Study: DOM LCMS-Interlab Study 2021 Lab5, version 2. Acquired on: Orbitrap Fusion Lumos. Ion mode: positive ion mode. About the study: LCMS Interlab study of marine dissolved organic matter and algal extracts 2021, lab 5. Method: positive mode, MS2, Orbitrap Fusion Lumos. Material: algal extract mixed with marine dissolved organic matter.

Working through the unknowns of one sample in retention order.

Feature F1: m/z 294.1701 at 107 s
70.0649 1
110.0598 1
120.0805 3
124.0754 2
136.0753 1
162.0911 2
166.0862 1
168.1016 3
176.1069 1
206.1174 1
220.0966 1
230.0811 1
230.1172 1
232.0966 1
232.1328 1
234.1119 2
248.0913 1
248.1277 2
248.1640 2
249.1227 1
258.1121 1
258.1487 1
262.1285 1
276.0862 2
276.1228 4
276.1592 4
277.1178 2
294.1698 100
The ion is C16H24NO4+.
Assigned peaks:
- 70.0649: C4H8N+
- 110.0598: C6H8NO+
- 120.0805: C8H10N+
- 124.0754: C7H10NO+
- 136.0753: C8H10NO+
- 162.0911: C10H12NO+
- 166.0862: C9H12NO2+
- 168.1016: C9H14NO2+
- 176.1069: C11H14NO+
- 206.1174: C12H16NO2+ (C4H8O2 lost)
- 220.0966: C12H14NO3+ (C4H10O lost)
- 230.1172: C14H16NO2+ (C2H8O2 lost)
- 232.0966: C13H14NO3+ (C3H10O lost)
- 232.1328: C14H18NO2+ (C2H6O2 lost)
- 234.1119: C13H16NO3+ (C3H8O lost)
- 248.1277: C14H18NO3+ (C2H6O lost)
- 248.1640: C15H22NO2+ (CH2O2 lost)
- 258.1487: C16H20NO2+ (2 H2O lost)
- 276.1592: C16H22NO3+ (H2O lost)
- 294.1698: precursor

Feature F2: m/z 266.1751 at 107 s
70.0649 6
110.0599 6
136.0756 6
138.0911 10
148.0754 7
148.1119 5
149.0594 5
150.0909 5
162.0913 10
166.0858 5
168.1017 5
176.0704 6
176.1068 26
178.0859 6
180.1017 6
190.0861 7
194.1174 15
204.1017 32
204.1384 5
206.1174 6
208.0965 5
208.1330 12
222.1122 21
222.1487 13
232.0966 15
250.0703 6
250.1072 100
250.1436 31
Tentative composition C15H24NO3+.
Assigned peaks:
- 70.0649: C4H8N+
- 110.0599: C6H8NO+
- 136.0756: C8H10NO+
- 138.0911: C8H12NO+
- 148.0754: C9H10NO+
- 148.1119: C10H14N+
- 149.0594: C9H9O2+
- 150.0909: C9H12NO+
- 162.0913: C10H12NO+
- 166.0858: C9H12NO2+
- 168.1017: C9H14NO2+ (C6H10O lost)
- 176.1068: C11H14NO+ (C4H10O2 lost)
- 178.0859: C10H12NO2+ (C5H12O lost)
- 180.1017: C10H14NO2+ (C5H10O lost)
- 194.1174: C11H16NO2+ (C4H8O lost)
- 204.1017: C12H14NO2+ (C3H10O lost)
- 204.1384: C13H18NO+ (C2H6O2 lost)
- 206.1174: C12H16NO2+ (C3H8O lost)
- 208.0965: C11H14NO3+ (C4H10 lost)
- 208.1330: C12H18NO2+ (C3H6O lost)
- 222.1122: C12H16NO3+ (C3H8 lost)
- 222.1487: C13H20NO2+ (C2H4O lost)
- 250.1436: C14H20NO3+ (CH4 lost)

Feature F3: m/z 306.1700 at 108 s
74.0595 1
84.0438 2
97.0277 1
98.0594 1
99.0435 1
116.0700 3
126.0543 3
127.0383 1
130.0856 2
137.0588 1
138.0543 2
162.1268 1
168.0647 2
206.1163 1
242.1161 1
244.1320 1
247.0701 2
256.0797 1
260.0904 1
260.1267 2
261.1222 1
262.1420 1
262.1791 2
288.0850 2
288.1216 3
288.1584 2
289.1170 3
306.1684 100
Tentative composition C17H24NO4+.
Assigned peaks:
- 74.0595: C3H8NO+
- 84.0438: C4H6NO+
- 97.0277: C5H5O2+
- 98.0594: C5H8NO+
- 99.0435: C5H7O2+
- 116.0700: C5H10NO2+
- 126.0543: C6H8NO2+
- 127.0383: C6H7O3+
- 130.0856: C6H12NO2+
- 137.0588: C8H9O2+
- 138.0543: C7H8NO2+
- 162.1268: C11H16N+
- 168.0647: C8H10NO3+
- 206.1163: C12H16NO2+
- 242.1161: C15H16NO2+ (C2H8O2 lost)
- 244.1320: C15H18NO2+ (C2H6O2 lost)
- 260.1267: C15H18NO3+ (C2H6O lost)
- 262.1791: C16H24NO2+ (CO2 lost)
- 288.1584: C17H22NO3+ (H2O lost)
- 306.1684: precursor

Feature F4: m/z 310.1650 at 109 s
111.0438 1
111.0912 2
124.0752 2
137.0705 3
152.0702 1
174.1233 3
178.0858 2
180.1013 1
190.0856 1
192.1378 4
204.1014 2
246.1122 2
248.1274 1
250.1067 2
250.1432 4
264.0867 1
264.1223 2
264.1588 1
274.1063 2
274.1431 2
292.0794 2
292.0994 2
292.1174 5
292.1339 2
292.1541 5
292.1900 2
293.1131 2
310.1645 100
The ion is C16H24NO5+. This ion alone may not settle the call.
Assigned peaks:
- 111.0438: C6H7O2+
- 124.0752: C7H10NO+
- 152.0702: C8H10NO2+
- 178.0858: C10H12NO2+
- 180.1013: C10H14NO2+
- 190.0856: C11H12NO2+
- 192.1378: C12H18NO+
- 204.1014: C12H14NO2+
- 246.1122: C14H16NO3+ (C2H8O2 lost)
- 248.1274: C14H18NO3+ (C2H6O2 lost)
- 250.1067: C13H16NO4+ (C3H8O lost)
- 250.1432: C14H20NO3+ (C2H4O2 lost)
- 264.1223: C14H18NO4+ (C2H6O lost)
- 264.1588: C15H22NO3+ (CH2O2 lost)
- 274.1431: C16H20NO3+ (2 H2O lost)
- 292.1541: C16H22NO4+ (H2O lost)
- 310.1645: precursor

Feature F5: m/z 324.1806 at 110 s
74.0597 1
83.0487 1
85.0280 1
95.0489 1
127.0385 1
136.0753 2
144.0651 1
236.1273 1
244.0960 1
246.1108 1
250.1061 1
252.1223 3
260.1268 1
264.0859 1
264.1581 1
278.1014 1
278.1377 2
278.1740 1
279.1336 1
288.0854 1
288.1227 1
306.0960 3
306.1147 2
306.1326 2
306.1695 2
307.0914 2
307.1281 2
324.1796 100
The ion is C17H26NO5+.
Assigned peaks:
- 74.0597: C3H8NO+
- 83.0487: C5H7O+
- 85.0280: C4H5O2+
- 95.0489: C6H7O+
- 127.0385: C6H7O3+
- 136.0753: C8H10NO+
- 144.0651: C6H10NO3+
- 236.1273: C13H18NO3+ (C4H8O2 lost)
- 244.0960: C14H14NO3+ (C3H12O2 lost)
- 250.1061: C13H16NO4+ (C4H10O lost)
- 252.1223: C13H18NO4+ (C4H8O lost)
- 260.1268: C15H18NO3+ (C2H8O2 lost)
- 264.1581: C15H22NO3+ (C2H4O2 lost)
- 278.1377: C15H20NO4+ (C2H6O lost)
- 278.1740: C16H24NO3+ (CH2O2 lost)
- 306.1695: C17H24NO4+ (H2O lost)
- 324.1796: precursor

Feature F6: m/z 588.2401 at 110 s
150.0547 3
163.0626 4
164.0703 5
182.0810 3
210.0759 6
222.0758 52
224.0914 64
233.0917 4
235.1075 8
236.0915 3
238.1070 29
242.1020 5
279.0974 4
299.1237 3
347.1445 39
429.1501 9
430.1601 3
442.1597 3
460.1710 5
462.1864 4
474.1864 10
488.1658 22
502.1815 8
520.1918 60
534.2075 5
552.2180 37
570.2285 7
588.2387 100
Losses from the precursor: H2O to 570.2285, 2 H2O to 552.2180. Candidate ion formulas, none certain: C25H38N3O13+ (score 0.31, explains 100%).

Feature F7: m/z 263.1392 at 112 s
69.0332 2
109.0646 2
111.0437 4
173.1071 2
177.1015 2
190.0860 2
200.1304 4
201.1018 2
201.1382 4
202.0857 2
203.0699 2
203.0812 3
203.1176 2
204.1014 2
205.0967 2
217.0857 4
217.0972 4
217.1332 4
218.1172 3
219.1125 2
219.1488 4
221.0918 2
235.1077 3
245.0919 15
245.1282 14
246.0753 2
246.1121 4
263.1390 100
Tentative composition C14H19N2O3+.
Assigned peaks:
- 69.0332: C4H5O+
- 109.0646: C7H9O+
- 111.0437: C6H7O2+
- 173.1071: C11H13N2+ (C3H6O3 lost)
- 177.1015: C10H13N2O+ (C4H6O2 lost)
- 190.0860: C11H12NO2+ (C3H7NO lost)
- 200.1304: C13H16N2+•
- 201.1018: C12H13N2O+ (C2H6O2 lost)
- 201.1382: C13H17N2+ (CH2O3 lost)
- 202.0857: C12H12NO2+ (C2H7NO lost)
- 203.0699: C12H11O3+ (C2H8N2 lost)
- 203.0812: C11H11N2O2+ (C3H8O lost)
- 203.1176: C12H15N2O+ (C2H4O2 lost)
- 204.1014: C12H14NO2+ (C2H5NO lost)
- 205.0967: C11H13N2O2+ (C3H6O lost)
- 217.0857: C13H13O3+ (CH6N2 lost)
- 217.0972: C12H13N2O2+ (C2H6O lost)
- 217.1332: C13H17N2O+ (CH2O2 lost)
- 218.1172: C13H16NO2+ (CH3NO lost)
- 219.1125: C12H15N2O2+ (C2H4O lost)
- 219.1488: C13H19N2O+ (CO2 lost)
- 221.0918: C11H13N2O3+ (C3H6 lost)
- 235.1077: C12H15N2O3+ (C2H4 lost)
- 245.1282: C14H17N2O2+ (H2O lost)
- 246.1121: C14H16NO3+ (NH3 lost)
- 263.1390: precursor

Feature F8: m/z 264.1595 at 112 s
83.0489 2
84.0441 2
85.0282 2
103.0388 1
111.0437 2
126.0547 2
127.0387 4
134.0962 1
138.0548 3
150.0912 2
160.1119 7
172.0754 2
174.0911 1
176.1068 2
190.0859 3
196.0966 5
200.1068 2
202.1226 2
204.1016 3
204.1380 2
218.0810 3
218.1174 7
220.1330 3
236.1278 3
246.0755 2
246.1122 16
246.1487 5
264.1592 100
Tentative composition C15H22NO3+. A better scan would help confirm this.
Assigned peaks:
- 83.0489: C5H7O+
- 84.0441: C4H6NO+
- 85.0282: C4H5O2+
- 103.0388: C4H7O3+
- 111.0437: C6H7O2+
- 126.0547: C6H8NO2+
- 127.0387: C6H7O3+
- 134.0962: C9H12N+
- 138.0548: C7H8NO2+
- 150.0912: C9H12NO+
- 160.1119: C11H14N+
- 174.0911: C11H12NO+ (C4H10O2 lost)
- 176.1068: C11H14NO+ (C4H8O2 lost)
- 190.0859: C11H12NO2+ (C4H10O lost)
- 196.0966: C10H14NO3+ (C5H8 lost)
- 200.1068: C13H14NO+ (C2H8O2 lost)
- 202.1226: C13H16NO+ (C2H6O2 lost)
- 204.1016: C12H14NO2+ (C3H8O lost)
- 204.1380: C13H18NO+ (C2H4O2 lost)
- 218.1174: C13H16NO2+ (C2H6O lost)
- 220.1330: C13H18NO2+ (C2H4O lost)
- 236.1278: C13H18NO3+ (C2H4 lost)
- 246.1487: C15H20NO2+ (H2O lost)
- 264.1592: precursor

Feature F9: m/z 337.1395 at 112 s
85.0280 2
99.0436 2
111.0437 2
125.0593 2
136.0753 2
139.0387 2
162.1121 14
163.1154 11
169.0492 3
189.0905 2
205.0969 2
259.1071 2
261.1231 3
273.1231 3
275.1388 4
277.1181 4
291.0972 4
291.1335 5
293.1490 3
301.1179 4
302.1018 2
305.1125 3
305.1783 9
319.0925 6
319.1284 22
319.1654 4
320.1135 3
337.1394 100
Tentative composition C16H21N2O6+.
Assigned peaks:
- 85.0280: C4H5O2+
- 99.0436: C5H7O2+
- 111.0437: C6H7O2+
- 125.0593: C7H9O2+
- 136.0753: C8H10NO+
- 139.0387: C7H7O3+
- 162.1121: C7H16NO3+
- 169.0492: C8H9O4+
- 189.0905: C12H13O2+
- 205.0969: C11H13N2O2+
- 259.1071: C14H15N2O3+ (C2H6O3 lost)
- 261.1231: C14H17N2O3+ (C2H4O3 lost)
- 273.1231: C15H17N2O3+ (CH2O2 + H2O lost)
- 275.1388: C15H19N2O3+ (CH2O3 lost)
- 277.1181: C14H17N2O4+ (C2H4O2 lost)
- 291.0972: C14H15N2O5+ (C2H6O lost)
- 291.1335: C15H19N2O4+ (CH2O2 lost)
- 293.1490: C15H21N2O4+ (CO2 lost)
- 301.1179: C16H17N2O4+ (2 H2O lost)
- 302.1018: C16H16NO5+ (H2O + NH3 lost)
- 305.1125: C15H17N2O5+ (CH4O lost)
- 319.1284: C16H19N2O5+ (H2O lost)
- 337.1394: precursor

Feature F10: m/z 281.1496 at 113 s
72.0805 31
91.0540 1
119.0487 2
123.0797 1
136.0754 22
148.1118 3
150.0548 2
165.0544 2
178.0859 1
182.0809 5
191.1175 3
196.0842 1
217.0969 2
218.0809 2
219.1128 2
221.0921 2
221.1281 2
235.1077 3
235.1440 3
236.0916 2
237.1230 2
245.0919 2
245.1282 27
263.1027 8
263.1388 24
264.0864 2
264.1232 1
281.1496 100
[M+H]+ of C14H20N2O4; a weak lead is Val-Tyr, CC(C)C(N)C(=O)NC(Cc1ccc(O)cc1)C(=O)O or something close to it. Class: Carboxylic acids and derivatives.
Assigned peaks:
- 72.0805: C4H10N+
- 91.0540: C7H7+
- 119.0487: C8H7O+
- 123.0797: C8H11O+
- 136.0754: C8H10NO+
- 148.1118: C10H14N+
- 150.0548: C8H8NO2+
- 165.0544: C9H9O3+
- 178.0859: C10H12NO2+
- 182.0809: C9H12NO3+ (C5H9NO lost)
- 191.1175: C11H15N2O+ (C3H6O3 lost)
- 217.0969: C12H13N2O2+ (C2H8O2 lost)
- 218.0809: C12H12NO3+ (C2H9NO lost)
- 219.1128: C12H15N2O2+ (C2H6O2 lost)
- 221.0921: C11H13N2O3+ (C3H8O lost)
- 221.1281: C12H17N2O2+ (C2H4O2 lost)
- 235.1077: C12H15N2O3+ (C2H6O lost)
- 235.1440: C13H19N2O2+ (CH2O2 lost)
- 236.0916: C12H14NO4+ (C2H7N lost)
- 237.1230: C12H17N2O3+ (C2H4O lost)
- 245.1282: C14H17N2O2+ (2 H2O lost)
- 263.1388: C14H19N2O3+ (H2O lost)
- 264.1232: C14H18NO4+ (NH3 lost)
- 281.1496: precursor

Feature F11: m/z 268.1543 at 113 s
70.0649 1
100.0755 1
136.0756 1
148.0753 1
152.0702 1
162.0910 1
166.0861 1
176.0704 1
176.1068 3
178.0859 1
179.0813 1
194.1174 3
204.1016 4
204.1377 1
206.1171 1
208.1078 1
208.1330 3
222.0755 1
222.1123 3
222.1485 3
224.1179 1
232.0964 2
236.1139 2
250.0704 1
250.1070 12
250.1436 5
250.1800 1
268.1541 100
The ion is C14H22NO4+.
Assigned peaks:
- 70.0649: C4H8N+
- 100.0755: C5H10NO+
- 136.0756: C8H10NO+
- 148.0753: C9H10NO+
- 152.0702: C8H10NO2+
- 162.0910: C10H12NO+
- 166.0861: C9H12NO2+
- 176.1068: C11H14NO+ (C3H8O3 lost)
- 178.0859: C10H12NO2+ (C4H10O2 lost)
- 194.1174: C11H16NO2+ (C3H6O2 lost)
- 204.1016: C12H14NO2+ (C2H8O2 lost)
- 204.1377: C13H18NO+ (CH2O2 + H2O lost)
- 206.1171: C12H16NO2+ (C2H6O2 lost)
- 208.1330: C12H18NO2+ (C2H4O2 lost)
- 222.1123: C12H16NO3+ (C2H6O lost)
- 222.1485: C13H20NO2+ (CH2O2 lost)
- 250.1436: C14H20NO3+ (H2O lost)
- 268.1541: precursor

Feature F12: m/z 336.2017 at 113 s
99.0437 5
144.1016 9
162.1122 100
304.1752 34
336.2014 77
C15H30NO7+; most likely C15H29NO7 as [M+H]+. No structure assigned.
Assigned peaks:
- 99.0437: C5H7O2+
- 144.1016: C7H14NO2+
- 162.1122: C7H16NO3+
- 304.1752: C14H26NO6+ (CH4O lost)
- 336.2014: precursor

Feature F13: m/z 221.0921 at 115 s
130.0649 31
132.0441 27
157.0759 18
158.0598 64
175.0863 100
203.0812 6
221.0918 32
Tentatively Oxindolylalanine, NC(CC1C(=O)Nc2ccccc21)C(=O)O (C11H12N2O3, [M+H]+). Class: Indoles and derivatives.
Structure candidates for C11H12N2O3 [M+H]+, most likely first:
- 0.64 Oxindolylalanine, NC(CC1C(=O)Nc2ccccc21)C(=O)O
- 0.04 O=C(O)C1CC2c3ccccc3NOC2N1
- 0.04 2-(3-amino-2-oxo-3,4-dihydro-1H-quinolin-4-yl)acetic acid, NC1C(=O)Nc2ccccc2C1CC(=O)O
- 0.03 O=C(O)C1CC2(O)c3ccccc3NC2N1
- 0.25 none of these
Assigned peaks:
- 130.0649: C9H8N+ (C2H5NO3 lost)
- 132.0441: C8H6NO+ (C3H7NO2 lost)
- 157.0759: C10H9N2+ (CH2O2 + H2O lost)
- 158.0598: C10H8NO+ (CH5NO2 lost)
- 175.0863: C10H11N2O+ (CH2O2 lost)
- 203.0812: C11H11N2O2+ (H2O lost)
- 221.0918: precursor

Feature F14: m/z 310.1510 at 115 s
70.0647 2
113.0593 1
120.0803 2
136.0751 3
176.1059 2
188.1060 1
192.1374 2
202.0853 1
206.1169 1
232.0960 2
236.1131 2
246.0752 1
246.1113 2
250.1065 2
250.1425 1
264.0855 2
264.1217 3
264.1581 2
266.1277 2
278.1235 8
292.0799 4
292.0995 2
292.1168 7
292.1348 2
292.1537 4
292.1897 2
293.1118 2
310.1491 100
Reads as metal adduct ion.

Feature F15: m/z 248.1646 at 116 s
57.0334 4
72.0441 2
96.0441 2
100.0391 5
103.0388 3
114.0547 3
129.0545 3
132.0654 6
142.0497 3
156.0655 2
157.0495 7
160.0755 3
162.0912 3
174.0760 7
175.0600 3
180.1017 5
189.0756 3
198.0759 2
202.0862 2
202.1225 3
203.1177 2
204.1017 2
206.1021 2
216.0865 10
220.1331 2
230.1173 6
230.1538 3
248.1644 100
The ion is C15H22NO2+. A better scan would help confirm this.

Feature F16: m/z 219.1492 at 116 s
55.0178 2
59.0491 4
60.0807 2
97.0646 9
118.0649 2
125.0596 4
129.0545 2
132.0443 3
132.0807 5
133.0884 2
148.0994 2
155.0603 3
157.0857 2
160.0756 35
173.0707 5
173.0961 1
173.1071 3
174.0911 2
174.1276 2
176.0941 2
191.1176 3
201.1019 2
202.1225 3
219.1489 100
C13H19N2O+; most likely C13H18N2O as [M+H]+. No structure assigned.
Assigned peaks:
- 55.0178: C3H3O+
- 59.0491: C3H7O+
- 60.0807: C3H10N+
- 97.0646: C6H9O+
- 118.0649: C8H8N+
- 132.0443: C8H6NO+ (C5H13N lost)
- 132.0807: C9H10N+ (C4H9NO lost)
- 160.0756: C10H10NO+ (C3H9N lost)
- 173.0961: C12H13O+ (CH6N2 lost)
- 173.1071: C11H13N2+ (C2H6O lost)
- 174.0911: C11H12NO+ (C2H7N lost)
- 174.1276: C12H16N+ (CH3NO lost)
- 191.1176: C11H15N2O+ (C2H4 lost)
- 202.1225: C13H16NO+ (NH3 lost)
- 219.1489: precursor

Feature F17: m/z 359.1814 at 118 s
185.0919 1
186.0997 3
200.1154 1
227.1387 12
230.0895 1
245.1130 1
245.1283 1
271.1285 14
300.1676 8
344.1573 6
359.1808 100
C16H27N2O7+; most likely C16H26N2O7 as [M+H]+. No structure assigned.
Assigned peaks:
- 185.0919: C8H13N2O3+
- 227.1387: C11H19N2O3+
- 245.1130: C10H17N2O5+
- 245.1283: C14H17N2O2+
- 271.1285: C12H19N2O5+ (C4H8O2 lost)
- 300.1676: C14H24N2O5+•
- 344.1573: C15H24N2O7+•
- 359.1808: precursor

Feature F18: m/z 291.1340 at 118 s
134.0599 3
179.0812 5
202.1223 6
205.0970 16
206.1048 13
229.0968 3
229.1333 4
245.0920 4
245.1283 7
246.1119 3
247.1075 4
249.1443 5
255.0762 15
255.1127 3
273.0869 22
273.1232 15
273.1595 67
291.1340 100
Tentative composition C15H19N2O4+.

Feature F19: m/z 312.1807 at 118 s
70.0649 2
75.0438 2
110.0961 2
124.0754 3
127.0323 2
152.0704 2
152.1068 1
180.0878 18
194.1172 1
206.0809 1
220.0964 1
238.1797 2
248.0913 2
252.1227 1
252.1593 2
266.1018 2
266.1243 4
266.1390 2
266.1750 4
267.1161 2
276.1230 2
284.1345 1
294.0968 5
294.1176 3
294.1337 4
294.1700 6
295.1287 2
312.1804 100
Tentative composition C16H26NO5+.
